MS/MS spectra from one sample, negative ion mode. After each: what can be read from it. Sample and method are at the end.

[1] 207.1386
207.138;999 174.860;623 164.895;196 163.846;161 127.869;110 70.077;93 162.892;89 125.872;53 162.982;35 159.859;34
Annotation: Reads as inorganic or metal-containing ion. The spectrum may be mixed. It comes off at 34.3 min. Collision energy 21.5.

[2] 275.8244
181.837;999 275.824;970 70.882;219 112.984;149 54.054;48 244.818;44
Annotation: Reads as inorganic or metal-containing ion. A better scan would help confirm this. It comes off at 34.3 min. Collision energy 21.5.

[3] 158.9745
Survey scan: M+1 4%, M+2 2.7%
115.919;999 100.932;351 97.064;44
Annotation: Reads as inorganic or metal-containing ion. It comes off at 34.4 min. Collision energy 21.5.

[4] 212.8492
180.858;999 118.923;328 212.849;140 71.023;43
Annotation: Reads as inorganic or metal-containing ion. The spectrum may be mixed. It comes off at 34.4 min. Collision energy 21.5.

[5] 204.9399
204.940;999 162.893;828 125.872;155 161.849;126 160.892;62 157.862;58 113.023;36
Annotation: Reads as inorganic or metal-containing ion. It comes off at 34.4 min. Collision energy 21.5.

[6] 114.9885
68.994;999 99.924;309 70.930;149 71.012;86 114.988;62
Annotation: Reads as inorganic or metal-containing ion. A better scan would help confirm this. The spectrum may be mixed. It comes off at 34.4 min. Collision energy 21.5.

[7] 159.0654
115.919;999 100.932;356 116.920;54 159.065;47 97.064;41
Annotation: Reads as inorganic or metal-containing ion. The spectrum may be mixed. It comes off at 34.4 min. Collision energy 21.5.

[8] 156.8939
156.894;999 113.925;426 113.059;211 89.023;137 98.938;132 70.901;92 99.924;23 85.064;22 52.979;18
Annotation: Reads as inorganic or metal-containing ion. The spectrum may be mixed. It comes off at 34.4 min. Collision energy 21.5.

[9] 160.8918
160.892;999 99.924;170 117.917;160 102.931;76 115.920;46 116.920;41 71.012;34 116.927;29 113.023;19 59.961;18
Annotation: Reads as inorganic or metal-containing ion. The spectrum may be mixed. It comes off at 34.4 min. Collision energy 21.5.

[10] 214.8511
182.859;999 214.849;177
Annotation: Reads as inorganic or metal-containing ion. A better scan would help confirm this. The spectrum may be mixed. It comes off at 34.4 min. Collision energy 21.5.

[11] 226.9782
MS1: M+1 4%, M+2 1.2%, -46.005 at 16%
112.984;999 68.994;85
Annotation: Reads as inorganic or metal-containing ion. A better scan would help confirm this. It comes off at 34.4 min. Collision energy 21.5.

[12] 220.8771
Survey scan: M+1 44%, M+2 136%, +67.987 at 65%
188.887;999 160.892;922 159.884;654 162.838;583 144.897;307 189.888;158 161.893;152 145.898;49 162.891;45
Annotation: Reads as inorganic or metal-containing ion. It comes off at 34.4 min. Collision energy 21.5.

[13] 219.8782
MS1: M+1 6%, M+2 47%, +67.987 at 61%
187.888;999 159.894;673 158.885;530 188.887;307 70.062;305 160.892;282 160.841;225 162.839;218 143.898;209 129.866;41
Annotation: Reads as inorganic or metal-containing ion. It comes off at 34.4 min. Collision energy 21.5.

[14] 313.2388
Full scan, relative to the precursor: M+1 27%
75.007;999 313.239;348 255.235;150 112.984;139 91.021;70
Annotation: C18H33O4-; most likely C18H34O4 as [M-H]-. No structure assigned. It comes off at 34.4 min. Collision energy 21.5.

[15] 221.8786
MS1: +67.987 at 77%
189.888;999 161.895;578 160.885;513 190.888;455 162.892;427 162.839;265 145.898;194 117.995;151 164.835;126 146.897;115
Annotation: Reads as inorganic or metal-containing ion. It comes off at 34.4 min. Collision energy 21.5.

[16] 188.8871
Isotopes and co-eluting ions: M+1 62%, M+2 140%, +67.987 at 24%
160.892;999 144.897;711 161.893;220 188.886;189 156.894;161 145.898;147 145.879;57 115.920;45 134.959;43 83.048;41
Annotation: Reads as inorganic or metal-containing ion. It comes off at 34.4 min. Collision energy 21.5.

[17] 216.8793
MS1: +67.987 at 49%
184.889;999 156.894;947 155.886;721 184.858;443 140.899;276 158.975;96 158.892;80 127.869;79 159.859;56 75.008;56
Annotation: Reads as inorganic or metal-containing ion. It comes off at 34.4 min. Collision energy 21.5.

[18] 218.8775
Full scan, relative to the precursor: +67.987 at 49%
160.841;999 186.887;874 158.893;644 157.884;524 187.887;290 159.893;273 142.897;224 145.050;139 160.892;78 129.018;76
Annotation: Reads as inorganic or metal-containing ion. It comes off at 34.4 min. Collision energy 21.5.

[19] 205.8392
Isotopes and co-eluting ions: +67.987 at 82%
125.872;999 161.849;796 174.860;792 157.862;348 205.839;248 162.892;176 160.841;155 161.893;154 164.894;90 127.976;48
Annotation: Reads as inorganic or metal-containing ion. It comes off at 34.4 min. Collision energy 21.5.

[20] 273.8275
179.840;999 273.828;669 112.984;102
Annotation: Reads as inorganic or metal-containing ion. It comes off at 34.4 min. Collision energy 21.5.

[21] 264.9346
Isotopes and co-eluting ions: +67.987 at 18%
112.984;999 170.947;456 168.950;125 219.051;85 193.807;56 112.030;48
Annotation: Reads as inorganic or metal-containing ion. It comes off at 34.4 min. Collision energy 21.5.

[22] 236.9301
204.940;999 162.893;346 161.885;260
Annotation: Reads as inorganic or metal-containing ion. It comes off at 34.4 min. Collision energy 21.5.

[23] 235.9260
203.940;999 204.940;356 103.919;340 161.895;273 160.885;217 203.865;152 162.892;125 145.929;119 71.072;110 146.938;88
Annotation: Reads as inorganic or metal-containing ion. It comes off at 34.4 min. Collision energy 21.5.

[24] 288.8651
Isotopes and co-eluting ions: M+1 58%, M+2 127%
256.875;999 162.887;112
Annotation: Reads as inorganic or metal-containing ion. A better scan would help confirm this. It comes off at 34.4 min. Collision energy 21.5.

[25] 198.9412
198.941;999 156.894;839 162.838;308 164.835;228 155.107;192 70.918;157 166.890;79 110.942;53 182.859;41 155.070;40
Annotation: Reads as inorganic or metal-containing ion. The spectrum may be mixed. It comes off at 34.4 min. Collision energy 21.5.

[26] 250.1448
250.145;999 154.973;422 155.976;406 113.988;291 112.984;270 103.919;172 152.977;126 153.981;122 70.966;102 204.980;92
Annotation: Reads as inorganic or metal-containing ion. The spectrum may be mixed. It comes off at 34.5 min. Collision energy 21.5.

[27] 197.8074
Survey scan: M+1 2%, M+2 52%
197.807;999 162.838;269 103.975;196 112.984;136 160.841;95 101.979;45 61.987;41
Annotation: Reads as inorganic or metal-containing ion. It comes off at 34.5 min. Collision energy 21.5.

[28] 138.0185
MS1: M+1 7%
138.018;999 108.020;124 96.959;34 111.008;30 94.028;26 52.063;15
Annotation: Reads as inorganic or metal-containing ion. A better scan would help confirm this. It comes off at 34.5 min. Collision energy 21.5.

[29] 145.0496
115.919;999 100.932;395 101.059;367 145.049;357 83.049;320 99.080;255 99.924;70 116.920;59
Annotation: Reads as inorganic or metal-containing ion. A better scan would help confirm this. The spectrum may be mixed. It comes off at 34.5 min. Collision energy 21.5.

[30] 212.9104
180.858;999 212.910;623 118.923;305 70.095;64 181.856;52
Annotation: Reads as inorganic or metal-containing ion. The spectrum may be mixed. It comes off at 34.5 min. Collision energy 21.5.

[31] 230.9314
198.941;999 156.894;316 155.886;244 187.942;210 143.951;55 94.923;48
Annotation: Reads as inorganic or metal-containing ion. It comes off at 34.5 min. Collision energy 21.5.

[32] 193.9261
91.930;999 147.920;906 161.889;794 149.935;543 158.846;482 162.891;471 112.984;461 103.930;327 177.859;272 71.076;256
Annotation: Reads as inorganic or metal-containing ion. The spectrum may be mixed. It comes off at 34.5 min. Collision energy 21.5.

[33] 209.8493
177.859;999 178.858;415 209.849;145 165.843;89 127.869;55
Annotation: Reads as inorganic or metal-containing ion. It comes off at 34.5 min. Collision energy 21.5.

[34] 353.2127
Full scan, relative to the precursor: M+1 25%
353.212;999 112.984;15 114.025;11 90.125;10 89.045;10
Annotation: Composition C23H29O3-; not identified further. A better scan would help confirm this. It comes off at 34.5 min. Collision energy 21.5.

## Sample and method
Sample origin: Solanum lycopersicum
Acquired on: Thermo Q Exactive Plus Orbitrap
Treatment: control (no waterlogging)
Extract: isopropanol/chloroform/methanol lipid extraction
Material: roots
Strain: Moneymaker
Method: C30 reversed phase, negative mode
Sample: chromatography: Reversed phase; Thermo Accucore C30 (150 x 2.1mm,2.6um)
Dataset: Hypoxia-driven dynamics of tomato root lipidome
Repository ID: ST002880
